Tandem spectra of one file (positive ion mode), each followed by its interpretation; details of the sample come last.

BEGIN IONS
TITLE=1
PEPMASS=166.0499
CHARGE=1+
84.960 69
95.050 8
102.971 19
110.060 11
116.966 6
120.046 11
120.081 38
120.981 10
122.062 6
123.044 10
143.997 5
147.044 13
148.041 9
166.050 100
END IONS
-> Composition C8H8NO3+; not identified further. This scan alone may not settle the call. Some main peaks are unassigned, so the spectrum may be mixed. Retention time: 84 s.

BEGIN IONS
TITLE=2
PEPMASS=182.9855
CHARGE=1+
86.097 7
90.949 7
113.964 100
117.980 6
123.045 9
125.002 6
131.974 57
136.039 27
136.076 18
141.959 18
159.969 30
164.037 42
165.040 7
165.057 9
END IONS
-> Probably not a sample metabolite as such: iron adduct ion, FeC5H7N2O2+. This scan alone may not settle the call. Retention time: 62 s.

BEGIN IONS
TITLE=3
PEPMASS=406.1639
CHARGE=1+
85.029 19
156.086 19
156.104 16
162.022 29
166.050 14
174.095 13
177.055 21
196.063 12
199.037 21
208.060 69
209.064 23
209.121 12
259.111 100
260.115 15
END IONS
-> Best ion formula, uncertain: C16H28N3O7S+. Retention time: 114 s.
Peaks: 85.029 = C4H5O2+; 162.022 = C5H8NO3S+; 166.050 = C8H8NO3+; 174.095 = C8H16NOS+; 177.055 = C10H9O3+; 208.060 = C10H10NO4+; 209.121 = C9H21O3S+; 259.111 = C11H19N2O3S+
Structure candidates for C16H27N3O7S [M+H]+, most likely first: CCCC(CC=O)SCC(NC(=O)CCC(N)C(=O)O)C(=O)NCC(=O)O (26%); not listed (74%)

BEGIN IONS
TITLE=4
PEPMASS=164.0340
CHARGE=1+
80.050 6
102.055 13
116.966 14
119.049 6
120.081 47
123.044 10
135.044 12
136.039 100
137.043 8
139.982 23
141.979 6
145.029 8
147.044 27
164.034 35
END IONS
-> Composition C8H6NO3+; not identified further. This scan alone may not settle the call. Retention time: 60 s.

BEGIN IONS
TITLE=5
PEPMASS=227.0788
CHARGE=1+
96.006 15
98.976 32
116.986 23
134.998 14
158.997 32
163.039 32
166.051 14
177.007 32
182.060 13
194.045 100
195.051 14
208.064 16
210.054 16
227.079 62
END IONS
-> [M+Na]+ of C11H12N2O2, probably Tryptophan, NC(Cc1c[nH]c2ccccc12)C(=O)O. Likely class: Indoles and derivatives. Another ion of the same compound would help confirm this. Retention time: 72 s.
Peaks: 96.006 = C2H3NNaO2+; 166.051 = C9H7N2Na+•; 210.054 = C11H9NNaO2+ (loss of NH3); 227.079 = C11H12N2NaO2+ (precursor)

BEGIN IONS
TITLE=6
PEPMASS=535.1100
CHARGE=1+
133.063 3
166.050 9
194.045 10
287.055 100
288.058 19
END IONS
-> Best ion formula, uncertain: C24H23O14+. This scan alone may not settle the call. Retention time: 112 s.
Peaks: 287.055 = C15H11O6+

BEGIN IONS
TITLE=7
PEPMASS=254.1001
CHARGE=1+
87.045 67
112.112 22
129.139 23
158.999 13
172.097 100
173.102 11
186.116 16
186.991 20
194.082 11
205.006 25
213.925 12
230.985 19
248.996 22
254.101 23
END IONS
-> Likely formula C10H17NO5 ([M+Na]+, ion C10H17NNaO5+). Retention time: 61 s.
Peaks: 87.045 = C4H7O2+; 112.112 = C7H14N+; 172.097 = C8H14NO3+ (loss of C2H3NaO2); 194.082 = C10H12NO3+ (loss of H5NaO2); 254.101 = C10H17NNaO5+ (precursor)
Structure candidates for C10H17NO5 [M+Na]+, most likely first: 2-[acetyl(2-acetyloxyethyl)amino]ethyl acetate, CC(=O)OCCN(CCOC(C)=O)C(C)=O (45%); not listed (55%)

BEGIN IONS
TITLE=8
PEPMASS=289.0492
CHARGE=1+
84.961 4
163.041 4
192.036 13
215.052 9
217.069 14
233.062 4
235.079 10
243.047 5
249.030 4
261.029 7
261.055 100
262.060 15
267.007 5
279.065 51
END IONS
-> Probably not a sample metabolite as such: iron adduct ion, FeC12H18O3Na+. This scan alone may not settle the call. Retention time: 70 s.

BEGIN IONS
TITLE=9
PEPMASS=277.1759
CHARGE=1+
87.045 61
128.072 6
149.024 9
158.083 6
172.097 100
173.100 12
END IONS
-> Best ion formula, uncertain: C12H25N2O5+. Retention time: 72 s.
Peaks: 87.045 = C4H7O2+; 149.024 = C8H5O3+; 172.097 = C8H14NO3+

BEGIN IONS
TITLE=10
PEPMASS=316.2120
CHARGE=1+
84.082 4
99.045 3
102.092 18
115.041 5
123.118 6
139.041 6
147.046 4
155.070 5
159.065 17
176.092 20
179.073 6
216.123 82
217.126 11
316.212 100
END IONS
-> Tentatively COC(=O)CCC(=O)OCCN1C(C)(C)CC(O)CC1(C)C or a related isomer (C16H29NO5, [M+H]+). This scan alone may not settle the call. Retention time: 90 s.
Peaks: 102.092 = C5H12NO+; 155.070 = C8H11O3+; 159.065 = C7H11O4+; 176.092 = C7H14NO4+; 216.123 = C10H18NO4+; 316.212 = C16H30NO5+ (precursor)
Structure candidates for C16H29NO5 [M+H]+, most likely first: COC(=O)CCC(=O)OCCN1C(C)(C)CC(O)CC1(C)C (29%); C=C(CC(=O)OC)OOCCN1C(C)(C)CC(O)CC1(C)C (6%); COC(=O)CCC(=O)OCCN1C(C)(C)CCC(O)C1(C)C (4%); COC(=O)CCC(=O)OC1CC(C)(C)N(CCO)C(C)(C)C1 (in silico) (3%); not listed (58%)

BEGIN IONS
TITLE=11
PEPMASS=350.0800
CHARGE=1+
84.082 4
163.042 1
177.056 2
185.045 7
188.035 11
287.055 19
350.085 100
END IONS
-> Low-mass fragments fit 84.082 C5H10N+. Candidate ion formulas, none certain: C16H17NO6P+, score 0.33. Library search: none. Retention time: 101 s.

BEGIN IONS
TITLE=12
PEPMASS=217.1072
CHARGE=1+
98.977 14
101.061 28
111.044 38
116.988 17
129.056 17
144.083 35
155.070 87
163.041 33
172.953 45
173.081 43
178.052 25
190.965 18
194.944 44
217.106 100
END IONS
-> Best ion formula, uncertain: C10H17O5+. Some main peaks are unassigned, so the spectrum may be mixed. Retention time: 76 s.

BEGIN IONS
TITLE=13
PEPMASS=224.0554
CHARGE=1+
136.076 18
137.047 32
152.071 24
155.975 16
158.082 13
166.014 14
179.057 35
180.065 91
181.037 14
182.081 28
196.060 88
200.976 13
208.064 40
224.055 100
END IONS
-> Best ion formula, uncertain: C10H10NO5+. Retention time: 59 s.
Peaks: 136.076 = C8H10NO+ (loss of C2O4); 137.047 = C7H7NO2+•; 152.071 = C8H10NO2+ (loss of C2O3); 166.014 = C7H4NO4+ (loss of C3H6O); 179.057 = C9H9NO3+•; 180.065 = C9H10NO3+ (loss of CO2); 181.037 = C8H7NO4+•; 196.060 = C9H10NO4+ (loss of CO); 224.055 = C10H10NO5+ (precursor)

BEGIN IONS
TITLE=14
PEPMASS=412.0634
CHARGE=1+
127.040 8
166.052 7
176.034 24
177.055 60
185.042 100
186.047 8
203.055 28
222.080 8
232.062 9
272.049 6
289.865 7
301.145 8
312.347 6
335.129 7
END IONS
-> Best ion formula, uncertain: C15H19KNO10+. Another ion of the same compound would help confirm this. Retention time: 114 s.
Peaks: 176.034 = C9H6NO3+; 177.055 = C10H9O3+; 203.055 = C8H11O6+

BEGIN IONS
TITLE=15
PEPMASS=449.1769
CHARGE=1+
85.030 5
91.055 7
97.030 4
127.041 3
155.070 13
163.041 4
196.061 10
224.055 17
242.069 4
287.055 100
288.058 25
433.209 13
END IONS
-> Best ion formula, uncertain: C18H29N2O11+. Retention time: 97 s.
Peaks: 91.055 = C7H7+; 155.070 = C8H11O3+; 196.061 = C9H10NO4+; 224.055 = C10H10NO5+; 287.055 = C15H11O6+

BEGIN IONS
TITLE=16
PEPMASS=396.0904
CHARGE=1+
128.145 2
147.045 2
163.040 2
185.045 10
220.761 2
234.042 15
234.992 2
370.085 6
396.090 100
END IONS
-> Composition C15H19NNaO10+; not identified further. This scan alone may not settle the call. Retention time: 68 s.

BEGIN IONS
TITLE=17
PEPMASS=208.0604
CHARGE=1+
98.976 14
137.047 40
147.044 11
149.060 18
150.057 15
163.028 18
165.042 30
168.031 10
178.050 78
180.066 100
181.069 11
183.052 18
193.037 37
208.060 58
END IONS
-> Likely formula C10H9NO4 ([M+H]+, ion C10H10NO4+). Retention time: 92 s.
Peaks: 137.047 = C7H7NO2+•; 147.044 = C9H7O2+ (loss of CH3NO2); 149.060 = C9H9O2+ (loss of CHNO2); 165.042 = C8H7NO3+•; 178.050 = C9H8NO3+ (loss of CH2O); 180.066 = C9H10NO3+ (loss of CO); 183.052 = C8H9NO4+•; 193.037 = C9H7NO4+•; 208.060 = C10H10NO4+ (precursor)
Structure candidates for C10H9NO4 [M+H]+, most likely first: 4,5-dimethoxy-1H-indole-2,3-dione, COc1ccc2c(c1OC)C(=O)C(=O)N2 (11%); 4,7-dimethoxy-1H-indole-2,3-dione, COc1ccc(OC)c2c1NC(=O)C2=O (9%); 4,6-dimethoxy-1H-indole-2,3-dione, COc1cc2c(c(OC)c1)C(=O)C(=O)N2 (5%); not listed (75%)

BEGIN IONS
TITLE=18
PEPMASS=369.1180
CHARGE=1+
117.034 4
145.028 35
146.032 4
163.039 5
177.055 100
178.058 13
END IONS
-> Tentatively 3-O-Feruloylquinic acid, COc1cc(C=CC(=O)OC2CC(O)(C(=O)O)CC(O)C2O)ccc1O (C17H20O9, [M+H]+). Likely class: Organooxygen compounds. Retention time: 104 s.
Peaks: 117.034 = C8H5O+; 145.028 = C9H5O2+; 163.039 = C9H7O3+; 177.055 = C10H9O3+
Structure candidates for C17H20O9 [M+H]+, most likely first: 3-O-Feruloylquinic acid, COc1cc(C=CC(=O)OC2CC(O)(C(=O)O)CC(O)C2O)ccc1O (69%); COc1ccc(C=CC(=O)OC2CC(O)(C(=O)O)CC(O)C2O)cc1O (8%); 4-Feruloylquinic acid, COc1cc(C=CC(=O)OC2C(O)CC(O)(C(=O)O)CC2O)ccc1O (4%); not listed (19%)

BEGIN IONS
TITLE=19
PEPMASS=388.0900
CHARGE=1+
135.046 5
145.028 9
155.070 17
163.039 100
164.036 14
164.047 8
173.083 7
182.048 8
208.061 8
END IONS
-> Likely formula C15H14O11 ([M+NH4]+, ion C15H18NO11+). Retention time: 84 s.
Peaks: 145.028 = C9H5O2+; 155.070 = C8H11O3+; 163.039 = C9H7O3+; 208.061 = C10H10NO4+
Structure candidates for C15H14O11 [M+NH4]+, most likely first: 2-O-Caffeoylhydroxycitric acid, O=C(O)CC(O)(C(=O)O)C(OC(=O)C=Cc1ccc(O)c(O)c1)C(=O)O (23%); not listed (77%)

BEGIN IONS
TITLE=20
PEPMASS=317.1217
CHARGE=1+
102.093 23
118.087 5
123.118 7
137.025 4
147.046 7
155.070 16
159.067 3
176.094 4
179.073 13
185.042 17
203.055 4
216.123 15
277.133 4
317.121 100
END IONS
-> Likely formula C12H22O8 ([M+Na]+, ion C12H22NaO8+). Retention time: 94 s.

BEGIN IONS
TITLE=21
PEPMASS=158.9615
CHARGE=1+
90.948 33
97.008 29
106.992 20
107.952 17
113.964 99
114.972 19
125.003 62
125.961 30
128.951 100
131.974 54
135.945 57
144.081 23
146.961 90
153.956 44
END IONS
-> Likely inorganic or metal-containing ion. Retention time: 78 s.

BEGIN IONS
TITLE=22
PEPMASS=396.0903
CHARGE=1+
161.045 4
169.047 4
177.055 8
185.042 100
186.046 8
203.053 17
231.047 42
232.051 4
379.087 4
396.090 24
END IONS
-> Likely DIMBOA + O-Hex, COc1ccc2c(c1)OC(OC1OC(CO)C(O)C(O)C1O)C(=O)N2O or a close isomer (C15H19NO10, [M+Na]+). Retention time: 110 s.
Peaks: 169.047 = C6H10NaO4+; 177.055 = C10H9O3+; 185.042 = C6H10NaO5+; 203.053 = C6H12NaO6+; 231.047 = C7H12NaO7+; 396.090 = C15H19NNaO10+ (precursor)
Structure candidates for C15H19NO10 [M+Na]+, most likely first: DIMBOA + O-Hex, COc1ccc2c(c1)OC(OC1OC(CO)C(O)C(O)C1O)C(=O)N2O (85%); not listed (15%)

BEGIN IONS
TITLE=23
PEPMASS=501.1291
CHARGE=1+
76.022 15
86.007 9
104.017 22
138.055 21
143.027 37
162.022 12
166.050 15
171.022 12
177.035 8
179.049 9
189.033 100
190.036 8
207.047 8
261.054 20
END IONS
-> Best ion formula, uncertain: C19H25N4O10S+. Retention time: 87 s.
Peaks: 76.022 = C2H6NS+; 104.017 = C3H6NOS+; 138.055 = C7H8NO2+; 143.027 = C5H7N2OS+; 162.022 = C5H8NO3S+; 166.050 = C8H8NO3+; 171.022 = C6H7N2O2S+; 189.033 = C6H9N2O3S+; 207.047 = C11H11O2S+

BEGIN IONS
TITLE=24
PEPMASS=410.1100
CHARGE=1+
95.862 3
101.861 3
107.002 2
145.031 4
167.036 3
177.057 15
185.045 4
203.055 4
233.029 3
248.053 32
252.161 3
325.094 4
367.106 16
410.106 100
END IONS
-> Precursor loses HNCO to 367.106. Candidate ion formulas, none certain: C13H27NNaO8P2+, score 0.32. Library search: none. Retention time: 89 s.

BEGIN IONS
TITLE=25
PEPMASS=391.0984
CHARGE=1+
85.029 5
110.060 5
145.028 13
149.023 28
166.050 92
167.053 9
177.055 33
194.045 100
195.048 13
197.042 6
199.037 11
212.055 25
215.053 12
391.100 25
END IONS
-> Composition C17H20NaO9+; not identified further. Some main peaks are unassigned, so the spectrum may be mixed. Retention time: 110 s.

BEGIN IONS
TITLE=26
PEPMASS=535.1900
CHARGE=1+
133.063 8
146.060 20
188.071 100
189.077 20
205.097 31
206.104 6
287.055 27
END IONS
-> Candidate ion formulas, none certain: C23H32N2NaO11+, score 0.08. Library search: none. Retention time: 68 s.

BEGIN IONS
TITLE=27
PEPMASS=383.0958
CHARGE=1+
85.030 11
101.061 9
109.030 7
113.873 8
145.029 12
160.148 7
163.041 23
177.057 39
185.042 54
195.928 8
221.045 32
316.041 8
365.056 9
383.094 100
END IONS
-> Likely formula C15H20O10 ([M+Na]+, ion C15H20NaO10+). Retention time: 87 s.

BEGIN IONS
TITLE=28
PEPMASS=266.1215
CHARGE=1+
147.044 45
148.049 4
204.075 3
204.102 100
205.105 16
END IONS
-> Likely formula C14H20NO2S ([M]+, ion C14H20NO2S+). Retention time: 77 s.
Peaks: 147.044 = C9H7O2+; 204.102 = C12H14NO2+ (loss of C2H6S)
Structure candidates for C14H20NO2S [M]+, most likely first: C[S+](C)CCCNC(=O)C=Cc1ccc(O)cc1 (in silico) (24%); not listed (76%)

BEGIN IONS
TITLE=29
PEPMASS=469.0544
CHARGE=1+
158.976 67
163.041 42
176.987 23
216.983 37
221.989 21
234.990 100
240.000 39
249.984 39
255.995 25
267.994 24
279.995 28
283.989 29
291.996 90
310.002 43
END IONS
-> Likely metal adduct ion. Retention time: 100 s.

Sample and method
Species: Zea mays
MS platform: Q-Exactive
Study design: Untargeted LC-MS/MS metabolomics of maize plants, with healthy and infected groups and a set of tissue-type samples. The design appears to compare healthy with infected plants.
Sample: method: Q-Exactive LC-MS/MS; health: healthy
Study: 3D-Maize I
Tags: Maize, Metabolomics, LC-MS/MS
Repository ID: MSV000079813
